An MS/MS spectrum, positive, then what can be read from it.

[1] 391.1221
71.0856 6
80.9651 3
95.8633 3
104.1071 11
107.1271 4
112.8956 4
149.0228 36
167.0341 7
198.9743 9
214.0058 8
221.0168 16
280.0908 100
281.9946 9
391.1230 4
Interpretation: Formula: undetermined. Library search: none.

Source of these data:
Sample origin: Homo sapiens
MS platform: Thermo Q Exactive Orbitrap
Material: prostate cancer cells
Strain: CWR22res
Extract: butanol-methanol 1:1
Genotype: THEM6 overexpression
Sample metadata: chromatography: Reversed phase; Acquity CSH C18 (100 x 2.1mm, 1.7um); condition: CWR22res_T6_OE
Dataset: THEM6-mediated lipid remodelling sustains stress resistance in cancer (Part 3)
